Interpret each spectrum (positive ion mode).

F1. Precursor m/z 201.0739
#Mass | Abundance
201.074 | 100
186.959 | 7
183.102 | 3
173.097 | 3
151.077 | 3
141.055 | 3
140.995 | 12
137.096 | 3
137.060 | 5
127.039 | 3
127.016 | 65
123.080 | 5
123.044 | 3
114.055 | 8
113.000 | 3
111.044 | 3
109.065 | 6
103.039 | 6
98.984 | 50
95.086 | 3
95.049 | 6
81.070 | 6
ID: Best ion formula, uncertain: C7H14NaO5+. A better scan would help confirm this. Retention time: 0.7 min.

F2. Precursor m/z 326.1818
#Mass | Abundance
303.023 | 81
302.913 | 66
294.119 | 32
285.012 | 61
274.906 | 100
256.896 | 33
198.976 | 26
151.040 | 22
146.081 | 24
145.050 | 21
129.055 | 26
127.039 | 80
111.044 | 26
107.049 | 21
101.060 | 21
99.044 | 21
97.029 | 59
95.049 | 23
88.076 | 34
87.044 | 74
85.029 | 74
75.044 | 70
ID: Low-mass fragments fit 146.081 C6H12NO3+, 111.044 C6H7O2+, 107.049 C7H7O+, 101.060 C5H9O2+, 99.044 C5H7O2+, 97.029 C5H5O2+, 95.049 C6H7O+, 88.076 C4H10NO+, 87.044 C4H7O2+, 85.029 C4H5O2+, 75.044 C3H7O2+. No formula scored well. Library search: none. Retention time: 0.7 min.

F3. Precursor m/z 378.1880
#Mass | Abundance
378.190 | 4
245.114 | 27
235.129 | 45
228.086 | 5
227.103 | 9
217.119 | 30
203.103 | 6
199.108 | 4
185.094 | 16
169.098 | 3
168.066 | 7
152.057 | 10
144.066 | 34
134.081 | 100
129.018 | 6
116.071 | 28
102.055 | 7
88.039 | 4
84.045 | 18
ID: Low-mass fragments fit 168.066 C8H10NO3+, 144.066 C6H10NO3+, 134.081 C5H12NO3+, 129.018 C5H5O4+, 116.071 C5H10NO2+, 102.055 C4H8NO2+, 84.045 C4H6NO+. Commonly read as 84.045 (glutamate or glutamine fragment), though other structures fit. Tentative formulas, best first: C15H28N3O8+ 0.15. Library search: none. Retention time: 0.9 min.

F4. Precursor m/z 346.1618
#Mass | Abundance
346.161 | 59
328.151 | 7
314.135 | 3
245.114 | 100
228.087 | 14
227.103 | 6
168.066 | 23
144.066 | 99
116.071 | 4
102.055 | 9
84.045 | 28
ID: Best ion formula, uncertain: C14H24N3O7+. Confidence 0.71. Retention time: 1.0 min.
Peak formulas, by exact mass: 346.161 C14H24N3O7+ (precursor); 328.151 C14H22N3O6+ (loss of H2O); 245.114 C10H17N2O5+; 228.087 C10H14NO5+; 227.103 C10H15N2O4+; 168.066 C8H10NO3+; 144.066 C6H10NO3+; 102.055 C4H8NO2+; 84.045 C4H6NO+

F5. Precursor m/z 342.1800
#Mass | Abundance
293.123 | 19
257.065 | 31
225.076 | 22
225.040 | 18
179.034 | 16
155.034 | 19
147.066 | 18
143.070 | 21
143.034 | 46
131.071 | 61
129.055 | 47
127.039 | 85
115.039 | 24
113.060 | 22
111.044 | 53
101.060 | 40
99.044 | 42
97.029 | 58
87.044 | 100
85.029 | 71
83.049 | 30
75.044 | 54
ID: Low-mass fragments fit 147.066 C6H11O4+, 143.070 C7H11O3+, 131.071 C6H11O3+, 129.055 C6H9O3+, 127.039 C6H7O3+, 115.039 C5H7O3+, 113.060 C6H9O2+, 111.044 C6H7O2+, 101.060 C5H9O2+, 99.044 C5H7O2+, 97.029 C5H5O2+, 87.044 C4H7O2+, 85.029 C4H5O2+, 83.049 C5H7O+, 75.044 C3H7O2+. No formula scored well. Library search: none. Retention time: 2.1 min.

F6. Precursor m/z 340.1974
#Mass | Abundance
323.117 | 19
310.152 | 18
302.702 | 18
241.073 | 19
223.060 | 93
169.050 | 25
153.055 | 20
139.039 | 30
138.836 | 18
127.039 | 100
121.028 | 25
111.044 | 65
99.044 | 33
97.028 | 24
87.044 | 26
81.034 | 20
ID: Best ion formula, uncertain: C14H30NO8+. Another ion of the same compound would help confirm this. Confidence 0.66. Retention time: 2.2 min.
Peak formulas, by exact mass: 169.050 C8H9O4+; 153.055 C8H9O3+; 139.039 C7H7O3+; 127.039 C6H7O3+; 121.028 C7H5O2+; 111.044 C6H7O2+; 99.044 C5H7O2+; 97.028 C5H5O2+; 87.044 C4H7O2+; 81.034 C5H5O+

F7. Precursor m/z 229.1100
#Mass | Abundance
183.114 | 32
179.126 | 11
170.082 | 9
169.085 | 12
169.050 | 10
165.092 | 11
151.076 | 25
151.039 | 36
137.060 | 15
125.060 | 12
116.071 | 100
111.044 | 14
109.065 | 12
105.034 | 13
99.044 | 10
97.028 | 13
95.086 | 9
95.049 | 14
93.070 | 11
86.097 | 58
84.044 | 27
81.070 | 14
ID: Low-mass fragments fit 109.065 C7H9O+, 95.086 C7H11+, 95.049 C6H7O+, 93.070 C7H9+, 86.097 C5H12N+, 84.044 C4H6NO+, 81.070 C6H9+. Commonly read as 86.097 (leucine or isoleucine immonium), 84.044 (glutamate or glutamine fragment), though other structures fit. No formula scored well. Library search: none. Retention time: 2.4 min.

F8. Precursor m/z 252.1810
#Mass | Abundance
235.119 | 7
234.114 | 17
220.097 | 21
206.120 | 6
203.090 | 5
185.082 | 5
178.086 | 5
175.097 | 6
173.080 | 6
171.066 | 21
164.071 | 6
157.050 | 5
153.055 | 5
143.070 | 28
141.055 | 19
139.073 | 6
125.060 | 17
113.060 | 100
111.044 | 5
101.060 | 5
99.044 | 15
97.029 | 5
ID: Tentative formulas, best first: C11H26NO5+ 0.11. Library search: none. Retention time: 2.6 min.

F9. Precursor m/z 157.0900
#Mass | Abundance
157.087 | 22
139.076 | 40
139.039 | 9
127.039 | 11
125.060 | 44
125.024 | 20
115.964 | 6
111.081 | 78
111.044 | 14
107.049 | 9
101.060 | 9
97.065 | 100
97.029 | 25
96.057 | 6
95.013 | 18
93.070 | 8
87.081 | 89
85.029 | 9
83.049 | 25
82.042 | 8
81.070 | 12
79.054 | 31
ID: No formula scored well. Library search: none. Retention time: 2.6 min.

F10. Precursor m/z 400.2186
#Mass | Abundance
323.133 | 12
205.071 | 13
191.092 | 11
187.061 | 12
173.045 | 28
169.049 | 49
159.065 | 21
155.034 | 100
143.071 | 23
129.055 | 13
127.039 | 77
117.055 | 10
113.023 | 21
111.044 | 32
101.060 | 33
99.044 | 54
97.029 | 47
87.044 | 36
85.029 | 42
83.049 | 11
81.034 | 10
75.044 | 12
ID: Best ion formula, uncertain: C16H34NO10+. Confidence 0.79. Retention time: 2.8 min.
Peak formulas, by exact mass: 323.133 C13H23O9+ (loss of C3H11NO); 205.071 C8H13O6+; 191.092 C8H15O5+; 187.061 C8H11O5+; 173.045 C7H9O5+; 169.049 C8H9O4+; 159.065 C7H11O4+; 155.034 C7H7O4+; 143.071 C7H11O3+; 129.055 C6H9O3+; 127.039 C6H7O3+; 117.055 C5H9O3+; 113.023 C5H5O3+; 111.044 C6H7O2+; 101.060 C5H9O2+; 99.044 C5H7O2+; 97.029 C5H5O2+; 87.044 C4H7O2+; 85.029 C4H5O2+; 83.049 C5H7O+; 81.034 C5H5O+; 75.044 C3H7O2+

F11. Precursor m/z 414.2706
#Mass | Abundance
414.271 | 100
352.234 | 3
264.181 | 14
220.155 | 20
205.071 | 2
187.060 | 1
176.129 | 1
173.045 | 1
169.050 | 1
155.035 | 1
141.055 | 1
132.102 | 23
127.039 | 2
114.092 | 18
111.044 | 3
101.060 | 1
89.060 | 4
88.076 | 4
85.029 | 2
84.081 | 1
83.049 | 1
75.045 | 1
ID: C18H40NO9+; most likely C18H39NO9 as [M+H]+. No structure assigned. Confidence 0.88. Retention time: 2.8 min.
Peak formulas, by exact mass: 414.271 C18H40NO9+ (precursor); 352.234 C16H34NO7+ (loss of C2H6O2); 264.181 C12H26NO5+; 220.155 C10H22NO4+; 205.071 C8H13O6+; 176.129 C8H18NO3+; 169.050 C8H9O4+; 155.035 C7H7O4+; 132.102 C6H14NO2+; 127.039 C6H7O3+; 114.092 C6H12NO+; 111.044 C6H7O2+; 101.060 C5H9O2+; 89.060 C4H9O2+; 88.076 C4H10NO+; 85.029 C4H5O2+; 84.081 C5H10N+; 83.049 C5H7O+

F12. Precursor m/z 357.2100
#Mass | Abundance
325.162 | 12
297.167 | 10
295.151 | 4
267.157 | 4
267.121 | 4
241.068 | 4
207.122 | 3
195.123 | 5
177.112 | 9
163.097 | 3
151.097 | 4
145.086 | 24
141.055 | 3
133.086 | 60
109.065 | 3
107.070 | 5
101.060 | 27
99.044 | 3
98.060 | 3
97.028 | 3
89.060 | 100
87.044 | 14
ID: Low-mass fragments fit 145.086 C7H13O3+, 101.060 C5H9O2+, 89.060 C4H9O2+, 87.044 C4H7O2+. Commonly read as 89.060 (polyethylene glycol unit), though other structures fit. Tentative formulas, best first: C19H33O4S+ 0.39. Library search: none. Retention time: 3.0 min.

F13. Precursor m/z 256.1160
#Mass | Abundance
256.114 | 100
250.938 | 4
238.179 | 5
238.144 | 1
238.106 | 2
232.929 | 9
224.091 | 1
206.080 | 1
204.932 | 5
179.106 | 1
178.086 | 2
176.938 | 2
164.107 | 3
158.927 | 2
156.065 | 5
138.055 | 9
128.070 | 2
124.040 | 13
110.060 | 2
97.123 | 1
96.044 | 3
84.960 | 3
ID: Mass differences fit H2O to 238.106, CH4O to 224.091. Low-mass fragments fit 128.070 C6H10NO2+. No formula scored well. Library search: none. Retention time: 3.0 min.

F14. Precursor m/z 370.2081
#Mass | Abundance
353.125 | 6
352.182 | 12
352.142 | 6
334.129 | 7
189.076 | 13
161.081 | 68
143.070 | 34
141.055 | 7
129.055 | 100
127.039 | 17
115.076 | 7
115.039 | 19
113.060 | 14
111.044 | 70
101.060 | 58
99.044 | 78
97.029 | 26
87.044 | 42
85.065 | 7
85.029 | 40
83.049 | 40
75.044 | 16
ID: Tentative formulas, best first: C15H32NO9+ 0.70. If right, neutral C15H28O9, [M+NH4]+. Assuming C15H32NO9+: peaks explained: 189.076 C8H13O5+, 161.081 C7H13O4+, 143.070 C7H11O3+, 141.055 C7H9O3+, 129.055 C6H9O3+, 127.039 C6H7O3+, 115.076 C6H11O2+, 115.039 C5H7O3+, 113.060 C6H9O2+, 111.044 C6H7O2+, 101.060 C5H9O2+, 99.044 C5H7O2+, 97.029 C5H5O2+, 87.044 C4H7O2+, 85.065 C5H9O+, 85.029 C4H5O2+, 83.049 C5H7O+, 75.044 C3H7O2+. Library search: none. Retention time: 3.1 min.

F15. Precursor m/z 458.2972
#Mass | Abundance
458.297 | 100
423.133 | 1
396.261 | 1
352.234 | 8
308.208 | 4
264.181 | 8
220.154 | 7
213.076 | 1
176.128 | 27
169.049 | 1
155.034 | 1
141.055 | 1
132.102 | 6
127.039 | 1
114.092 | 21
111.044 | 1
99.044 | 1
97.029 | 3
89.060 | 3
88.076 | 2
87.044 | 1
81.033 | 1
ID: Best ion formula, uncertain: C20H44NO10+. Confidence 0.68. Retention time: 3.1 min.
Peak formulas, by exact mass: 458.297 C20H44NO10+ (precursor); 352.234 C16H34NO7+; 308.208 C14H30NO6+; 264.181 C12H26NO5+; 220.154 C10H22NO4+; 176.128 C8H18NO3+; 155.034 C7H7O4+; 141.055 C7H9O3+; 132.102 C6H14NO2+; 127.039 C6H7O3+; 114.092 C6H12NO+; 111.044 C6H7O2+; 97.029 C5H5O2+; 89.060 C4H9O2+; 88.076 C4H10NO+; 87.044 C4H7O2+; 81.033 C5H5O+

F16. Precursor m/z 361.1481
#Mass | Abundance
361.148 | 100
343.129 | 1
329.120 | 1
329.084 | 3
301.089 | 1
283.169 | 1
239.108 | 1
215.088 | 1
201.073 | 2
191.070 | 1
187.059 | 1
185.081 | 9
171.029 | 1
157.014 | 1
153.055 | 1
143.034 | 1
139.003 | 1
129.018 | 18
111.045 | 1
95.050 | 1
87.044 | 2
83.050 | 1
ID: C14H26NaO9+; most likely C14H26O9 as [M+Na]+. No structure assigned. Another ion of the same compound would help confirm this. Confidence 0.86. Retention time: 3.1 min.
Peak formulas, by exact mass: 361.148 C14H26NaO9+ (precursor); 329.120 C13H22NaO8+ (loss of CH4O); 201.073 C7H14NaO5+; 185.081 C9H13O4+; 171.029 C7H7O5+; 157.014 C6H5O5+; 153.055 C8H9O3+; 143.034 C6H7O4+; 129.018 C5H5O4+; 111.045 C6H7O2+; 95.050 C6H7O+; 87.044 C4H7O2+; 83.050 C5H7O+

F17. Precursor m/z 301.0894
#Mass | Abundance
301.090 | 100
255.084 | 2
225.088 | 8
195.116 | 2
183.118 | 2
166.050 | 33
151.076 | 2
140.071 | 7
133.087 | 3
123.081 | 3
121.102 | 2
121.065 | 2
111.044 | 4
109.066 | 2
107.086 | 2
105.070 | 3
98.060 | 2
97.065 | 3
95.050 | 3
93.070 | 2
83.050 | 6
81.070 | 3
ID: Best ion formula, uncertain: C11H18NaO8+. Another ion of the same compound would help confirm this. Retention time: 3.2 min.

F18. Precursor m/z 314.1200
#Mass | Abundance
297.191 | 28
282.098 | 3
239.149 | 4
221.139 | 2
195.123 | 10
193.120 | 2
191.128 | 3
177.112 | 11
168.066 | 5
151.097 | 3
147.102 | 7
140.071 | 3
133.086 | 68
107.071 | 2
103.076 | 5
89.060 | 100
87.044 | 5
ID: Low-mass fragments fit 147.102 C7H15O3+, 103.076 C5H11O2+, 89.060 C4H9O2+. Commonly read as 89.060 (polyethylene glycol unit), though other structures fit. No formula scored well. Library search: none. Retention time: 3.4 min.

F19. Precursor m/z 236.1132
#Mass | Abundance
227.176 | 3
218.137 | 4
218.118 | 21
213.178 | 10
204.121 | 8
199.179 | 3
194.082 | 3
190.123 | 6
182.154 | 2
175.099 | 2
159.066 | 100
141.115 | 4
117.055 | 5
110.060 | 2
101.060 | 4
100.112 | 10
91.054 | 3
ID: [M+NH4]+ of C9H14O6, probably triacetin, CC(=O)OCC(COC(C)=O)OC(C)=O. Confidence 0.78. Retention time: 3.5 min.
Possible structures for C9H14O6 [M+NH4]+ (probability): triacetin, CC(=O)OCC(COC(C)=O)OC(C)=O 0.78; 1,1-diacetyloxypropan-2-yl acetate, CC(=O)OC(C)C(OC(C)=O)OC(C)=O 0.04; none of these 0.18
Peak formulas, by exact mass: 159.066 C7H11O4+ (loss of C2H7NO2); 117.055 C5H9O3+; 101.060 C5H9O2+

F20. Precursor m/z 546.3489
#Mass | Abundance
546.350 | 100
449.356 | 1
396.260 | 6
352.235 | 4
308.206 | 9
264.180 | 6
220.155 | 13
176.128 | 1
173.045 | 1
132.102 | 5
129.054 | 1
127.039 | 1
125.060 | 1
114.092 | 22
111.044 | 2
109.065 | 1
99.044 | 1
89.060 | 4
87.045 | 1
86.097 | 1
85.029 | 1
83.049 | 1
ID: C24H52NO12+; most likely C24H51NO12 as [M+H]+. No structure assigned. Confidence 0.80. Retention time: 3.6 min.
Possible structures for C24H51NO12 [M+H]+ (probability): OCCOCCOCCOCCOCCOCCNCCOCCOCCOCCOCCOCCO 0.16; OCCOCCOCCOCCNCCOCCOCCOCCOCCOCCOCCOCCO 0.08; OCCOCCOCCOCCOCCNCCOCCOCCOCCOCCOCCOCCO 0.04; none of these 0.72
Peak formulas, by exact mass: 546.350 C24H52NO12+ (precursor); 396.260 C18H38NO8+; 352.235 C16H34NO7+; 308.206 C14H30NO6+; 220.155 C10H22NO4+; 176.128 C8H18NO3+; 173.045 C7H9O5+; 132.102 C6H14NO2+; 129.054 C6H9O3+; 127.039 C6H7O3+; 125.060 C7H9O2+; 114.092 C6H12NO+; 111.044 C6H7O2+; 109.065 C7H9O+; 99.044 C5H7O2+; 89.060 C4H9O2+; 87.045 C4H7O2+; 86.097 C5H12N+; 85.029 C4H5O2+; 83.049 C5H7O+

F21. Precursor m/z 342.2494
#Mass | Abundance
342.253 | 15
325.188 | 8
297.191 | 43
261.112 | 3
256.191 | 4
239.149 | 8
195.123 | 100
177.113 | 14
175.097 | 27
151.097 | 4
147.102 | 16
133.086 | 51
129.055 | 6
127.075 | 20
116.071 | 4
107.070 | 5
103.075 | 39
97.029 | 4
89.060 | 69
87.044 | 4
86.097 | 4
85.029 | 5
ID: C15H36NO7+; most likely C15H32O7 as [M+NH4]+. No structure assigned. A better scan would help confirm this. Confidence 0.75. Retention time: 3.6 min.
Peak formulas, by exact mass: 342.253 C15H36NO7+ (precursor); 297.191 C13H29O7+ (loss of C2H7N); 239.149 C10H23O6+; 195.123 C8H19O5+; 177.113 C8H17O4+; 175.097 C8H15O4+; 147.102 C7H15O3+; 129.055 C6H9O3+; 127.075 C7H11O2+; 107.070 C4H11O3+; 103.075 C5H11O2+; 89.060 C4H9O2+; 85.029 C4H5O2+

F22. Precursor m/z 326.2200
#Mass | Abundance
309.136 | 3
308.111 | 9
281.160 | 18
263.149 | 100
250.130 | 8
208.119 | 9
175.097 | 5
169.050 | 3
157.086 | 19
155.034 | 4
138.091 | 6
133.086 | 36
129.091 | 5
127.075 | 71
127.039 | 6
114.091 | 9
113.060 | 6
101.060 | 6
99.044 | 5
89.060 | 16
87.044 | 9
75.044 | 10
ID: Low-mass fragments fit 138.091 C8H12NO+, 114.091 C6H12NO+, 113.060 C6H9O2+, 101.060 C5H9O2+, 89.060 C4H9O2+, 87.044 C4H7O2+, 75.044 C3H7O2+. Commonly read as 89.060 (polyethylene glycol unit), though other structures fit. No formula scored well. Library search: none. Retention time: 3.7 min.

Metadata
Source given for the study: environmental samples
Mass spectrometer: Q Exactive
Preparation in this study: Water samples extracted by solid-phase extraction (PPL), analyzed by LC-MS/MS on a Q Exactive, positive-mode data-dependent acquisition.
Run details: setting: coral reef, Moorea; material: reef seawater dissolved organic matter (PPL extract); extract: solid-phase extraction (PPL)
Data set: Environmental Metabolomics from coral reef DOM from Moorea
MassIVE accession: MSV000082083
